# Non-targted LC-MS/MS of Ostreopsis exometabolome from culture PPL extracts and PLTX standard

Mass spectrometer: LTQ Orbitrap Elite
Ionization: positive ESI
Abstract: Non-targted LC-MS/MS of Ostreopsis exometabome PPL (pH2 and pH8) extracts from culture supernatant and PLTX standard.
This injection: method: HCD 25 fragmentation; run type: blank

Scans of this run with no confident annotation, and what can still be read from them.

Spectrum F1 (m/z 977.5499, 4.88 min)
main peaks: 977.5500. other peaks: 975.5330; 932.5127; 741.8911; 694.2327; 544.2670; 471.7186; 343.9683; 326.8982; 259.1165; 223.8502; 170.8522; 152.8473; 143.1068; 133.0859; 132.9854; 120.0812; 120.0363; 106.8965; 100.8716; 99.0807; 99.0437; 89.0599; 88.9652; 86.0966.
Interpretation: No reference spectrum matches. No formula scored well. Low-mass fragments fit 143.1068 C8H15O2+, 133.0859 C6H13O3+, 120.0812 C8H10N+, 99.0807 C6H11O+, 89.0599 C4H9O2+, 86.0966 C5H12N+. Possible markers: 133.0859 (polyethylene glycol unit), 89.0599 (polyethylene glycol unit).

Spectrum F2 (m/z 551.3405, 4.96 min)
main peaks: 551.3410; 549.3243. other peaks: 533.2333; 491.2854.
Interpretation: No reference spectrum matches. Tentative formulas, best first: C27H51O11+ 0.13.

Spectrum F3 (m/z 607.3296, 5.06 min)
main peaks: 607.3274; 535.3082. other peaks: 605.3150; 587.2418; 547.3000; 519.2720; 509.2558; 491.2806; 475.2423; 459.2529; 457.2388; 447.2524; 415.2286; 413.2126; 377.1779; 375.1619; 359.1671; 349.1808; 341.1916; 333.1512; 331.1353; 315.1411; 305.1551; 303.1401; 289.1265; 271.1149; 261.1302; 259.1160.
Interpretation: Ion formula probably C27H52NaO13+. (p = 0.72).
Structure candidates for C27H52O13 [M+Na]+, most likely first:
CCCCCC(=O)OCCOCCOCCOCCOCCOCCOCCOCCOCCOCCC(=O)O 0.10
C#CCOCCOCCOCCOCCOCCOCCOCCOCCOCCOCCOCCOCCO 0.06
not listed 0.84
Peak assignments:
607.3274 C27H52NaO13+ precursor
491.2806 C22H44NaO10+
457.2388 C21H38NaO9+
415.2286 C19H36NaO8+
413.2126 C19H34NaO8+
377.1779 C15H30NaO9+
375.1619 C15H28NaO9+
359.1671 C15H28NaO8+
333.1512 C13H26NaO8+
331.1353 C13H24NaO8+
315.1411 C13H24NaO7+
271.1149 C11H20NaO6+
261.1302 C10H22NaO6+

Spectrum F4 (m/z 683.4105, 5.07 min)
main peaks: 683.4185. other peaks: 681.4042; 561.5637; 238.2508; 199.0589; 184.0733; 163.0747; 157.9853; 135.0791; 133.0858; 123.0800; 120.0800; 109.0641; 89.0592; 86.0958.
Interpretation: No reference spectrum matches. No formula scored well. Low-mass fragments fit 133.0858 C6H13O3+, 120.0800 C8H10N+, 89.0592 C4H9O2+, 86.0958 C5H12N+. Possible markers: 133.0858 (polyethylene glycol unit), 89.0592 (polyethylene glycol unit).

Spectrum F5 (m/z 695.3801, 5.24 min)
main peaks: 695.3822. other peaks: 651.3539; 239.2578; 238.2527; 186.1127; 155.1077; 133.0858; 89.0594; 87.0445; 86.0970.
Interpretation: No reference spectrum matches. No formula scored well. Low-mass fragments fit 133.0858 C6H13O3+, 89.0594 C4H9O2+, 87.0445 C4H7O2+, 86.0970 C5H12N+. Possible markers: 133.0858 (polyethylene glycol unit), 89.0594 (polyethylene glycol unit).

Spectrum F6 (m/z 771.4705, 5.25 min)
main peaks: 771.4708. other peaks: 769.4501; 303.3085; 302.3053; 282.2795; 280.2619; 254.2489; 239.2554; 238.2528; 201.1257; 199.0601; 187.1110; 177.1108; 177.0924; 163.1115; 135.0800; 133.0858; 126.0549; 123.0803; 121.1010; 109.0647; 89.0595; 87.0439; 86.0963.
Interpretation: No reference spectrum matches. No formula scored well. Low-mass fragments fit 163.1115 C11H15O+, 133.0858 C6H13O3+, 126.0549 C6H8NO2+, 123.0803 C8H11O+, 121.1010 C9H13+, 109.0647 C7H9O+, 89.0595 C4H9O2+, 87.0439 C4H7O2+, 86.0963 C5H12N+. Possible markers: 133.0858 (polyethylene glycol unit), 89.0595 (polyethylene glycol unit), 86.0963 (leucine or isoleucine immonium).

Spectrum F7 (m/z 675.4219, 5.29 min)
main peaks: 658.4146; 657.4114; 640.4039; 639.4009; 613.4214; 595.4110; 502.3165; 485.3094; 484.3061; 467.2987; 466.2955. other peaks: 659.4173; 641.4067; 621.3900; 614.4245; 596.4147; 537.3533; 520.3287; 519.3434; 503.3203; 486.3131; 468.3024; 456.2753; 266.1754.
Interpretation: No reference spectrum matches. Tentative formulas, best first: C37H59N2O9+ 0.51. The first would be C37H58N2O9 as [M+H]+. Under C37H59N2O9+: fragments: 657.4114 C37H57N2O8+, 639.4009 C37H55N2O7+, 621.3900 C37H53N2O6+, 613.4214 C36H57N2O6+, 595.4110 C36H55N2O5+, 537.3533 C29H49N2O7+, 502.3165 C29H44NO6+, 484.3061 C29H42NO5+, 466.2955 C29H40NO4+. Losses from the precursor: H2O to 657.4114, 2 H2O to 639.4009.

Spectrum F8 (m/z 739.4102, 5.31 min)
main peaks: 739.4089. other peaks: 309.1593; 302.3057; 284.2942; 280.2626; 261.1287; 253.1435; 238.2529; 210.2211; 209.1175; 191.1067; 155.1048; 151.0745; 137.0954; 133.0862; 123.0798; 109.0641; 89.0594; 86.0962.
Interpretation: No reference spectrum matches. No formula scored well. Low-mass fragments fit 133.0862 C6H13O3+, 89.0594 C4H9O2+, 86.0962 C5H12N+. Possible markers: 133.0862 (polyethylene glycol unit), 89.0594 (polyethylene glycol unit), 86.0962 (leucine or isoleucine immonium).

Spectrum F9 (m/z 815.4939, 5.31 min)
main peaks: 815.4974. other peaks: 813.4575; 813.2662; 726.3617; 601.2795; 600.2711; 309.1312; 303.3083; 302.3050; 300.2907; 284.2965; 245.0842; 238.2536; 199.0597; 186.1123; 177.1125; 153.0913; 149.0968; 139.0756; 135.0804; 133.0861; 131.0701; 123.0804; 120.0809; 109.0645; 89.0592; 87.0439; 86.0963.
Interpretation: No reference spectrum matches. No formula scored well. Low-mass fragments fit 153.0913 C9H13O2+, 139.0756 C8H11O2+, 135.0804 C9H11O+, 133.0861 C6H13O3+, 131.0701 C6H11O3+, 123.0804 C8H11O+, 120.0809 C8H10N+, 109.0645 C7H9O+, 89.0592 C4H9O2+, 87.0439 C4H7O2+, 86.0963 C5H12N+. Possible markers: 133.0861 (polyethylene glycol unit), 89.0592 (polyethylene glycol unit).

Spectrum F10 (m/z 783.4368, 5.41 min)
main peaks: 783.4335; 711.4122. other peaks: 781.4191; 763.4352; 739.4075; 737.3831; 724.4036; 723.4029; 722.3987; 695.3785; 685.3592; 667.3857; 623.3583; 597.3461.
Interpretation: Ion formula probably C35H68NaO17+. Another ion of the same compound would help confirm this. (p = 0.65)

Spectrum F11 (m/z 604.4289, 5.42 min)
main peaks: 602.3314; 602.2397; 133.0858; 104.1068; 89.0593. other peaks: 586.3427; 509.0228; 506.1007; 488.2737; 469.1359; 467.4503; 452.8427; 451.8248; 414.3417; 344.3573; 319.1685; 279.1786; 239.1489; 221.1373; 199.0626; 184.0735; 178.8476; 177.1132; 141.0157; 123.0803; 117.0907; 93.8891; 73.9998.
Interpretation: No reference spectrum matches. No formula scored well. Low-mass fragments fit 133.0858 C6H13O3+, 104.1068 C5H14NO+, 89.0593 C4H9O2+. Possible markers: 133.0858 (polyethylene glycol unit), 104.1068 (choline), 89.0593 (polyethylene glycol unit).

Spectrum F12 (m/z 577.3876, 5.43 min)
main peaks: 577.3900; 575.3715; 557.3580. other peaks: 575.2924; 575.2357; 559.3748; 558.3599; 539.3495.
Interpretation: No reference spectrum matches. Tentative formulas, best first: C30H58O8P+ 0.72. The first would be C30H57O8P as [M+H]+.

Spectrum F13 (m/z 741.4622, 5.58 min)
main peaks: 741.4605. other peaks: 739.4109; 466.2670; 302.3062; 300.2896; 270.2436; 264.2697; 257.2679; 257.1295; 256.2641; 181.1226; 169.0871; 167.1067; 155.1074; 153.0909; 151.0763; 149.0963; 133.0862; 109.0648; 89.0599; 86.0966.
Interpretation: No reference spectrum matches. No formula scored well. Low-mass fragments fit 149.0963 C10H13O+, 133.0862 C6H13O3+, 109.0648 C7H9O+, 89.0599 C4H9O2+, 86.0966 C5H12N+. Possible markers: 133.0862 (polyethylene glycol unit), 89.0599 (polyethylene glycol unit).

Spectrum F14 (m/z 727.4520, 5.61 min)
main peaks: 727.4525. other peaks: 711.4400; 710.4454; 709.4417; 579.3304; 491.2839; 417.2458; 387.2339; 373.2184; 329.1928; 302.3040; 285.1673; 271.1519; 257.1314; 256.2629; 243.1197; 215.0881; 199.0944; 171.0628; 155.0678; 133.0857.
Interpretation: Ion C41H63N2O9+, likely [M+H]+ of C41H62N2O9; structure open. A better scan would help confirm this. (p = 0.71).
Peak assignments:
727.4525 C41H63N2O9+ precursor
709.4417 C41H61N2O8+
579.3304 C35H47O7+
417.2458 C21H37O8+
387.2339 C15H35N2O9+
373.2184 C14H33N2O9+
329.1928 C12H29N2O8+
302.3040 C18H40NO2+
257.1314 C20H17+
256.2629 C16H34NO+
215.0881 C5H15N2O7+

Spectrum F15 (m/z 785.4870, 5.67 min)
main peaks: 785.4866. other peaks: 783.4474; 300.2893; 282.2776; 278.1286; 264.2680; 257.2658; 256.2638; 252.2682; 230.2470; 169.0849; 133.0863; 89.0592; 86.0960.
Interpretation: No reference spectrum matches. No formula scored well. Low-mass fragments fit 133.0863 C6H13O3+, 89.0592 C4H9O2+, 86.0960 C5H12N+. Possible markers: 133.0863 (polyethylene glycol unit), 89.0592 (polyethylene glycol unit), 86.0960 (leucine or isoleucine immonium).

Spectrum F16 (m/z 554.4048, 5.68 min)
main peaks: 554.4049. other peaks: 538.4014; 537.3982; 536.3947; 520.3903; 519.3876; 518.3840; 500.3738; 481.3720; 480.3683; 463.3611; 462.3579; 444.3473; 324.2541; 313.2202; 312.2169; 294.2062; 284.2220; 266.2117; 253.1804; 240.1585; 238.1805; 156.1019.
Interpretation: Ion C31H56NO7+, likely [M+H]+ of C31H55NO7; structure open. (p = 0.74).
Peak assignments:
554.4049 C31H56NO7+ precursor
536.3947 C31H54NO6+
518.3840 C31H52NO5+
500.3738 C31H50NO4+
480.3683 C28H50NO5+
462.3579 C28H48NO4+
444.3473 C28H46NO3+
324.2541 C19H34NO3+
312.2169 C17H30NO4+
294.2062 C17H28NO3+
284.2220 C16H30NO3+
156.1019 C8H14NO2+

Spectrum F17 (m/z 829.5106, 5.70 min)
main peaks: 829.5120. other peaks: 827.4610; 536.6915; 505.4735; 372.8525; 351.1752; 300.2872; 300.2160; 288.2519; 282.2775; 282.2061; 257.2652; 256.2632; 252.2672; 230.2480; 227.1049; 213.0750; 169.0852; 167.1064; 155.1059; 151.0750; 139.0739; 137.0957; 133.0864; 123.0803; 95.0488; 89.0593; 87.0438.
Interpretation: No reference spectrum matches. No formula scored well. Low-mass fragments fit 133.0864 C6H13O3+, 123.0803 C8H11O+, 89.0593 C4H9O2+, 87.0438 C4H7O2+. Possible markers: 133.0864 (polyethylene glycol unit).

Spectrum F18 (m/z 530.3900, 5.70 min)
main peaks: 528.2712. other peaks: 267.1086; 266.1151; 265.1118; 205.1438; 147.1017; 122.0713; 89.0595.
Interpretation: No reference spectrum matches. No formula scored well. Low-mass fragments fit 147.1017 C7H15O3+, 89.0595 C4H9O2+.

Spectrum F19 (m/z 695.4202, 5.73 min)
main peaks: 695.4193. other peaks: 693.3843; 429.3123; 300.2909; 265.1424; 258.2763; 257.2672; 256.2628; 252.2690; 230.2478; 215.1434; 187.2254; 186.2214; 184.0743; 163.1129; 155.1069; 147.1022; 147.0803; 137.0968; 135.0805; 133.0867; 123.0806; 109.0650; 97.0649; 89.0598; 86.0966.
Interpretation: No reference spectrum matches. No formula scored well. Low-mass fragments fit 155.1069 C9H15O2+, 123.0806 C8H11O+, 109.0650 C7H9O+, 97.0649 C6H9O+, 89.0598 C4H9O2+, 86.0966 C5H12N+.
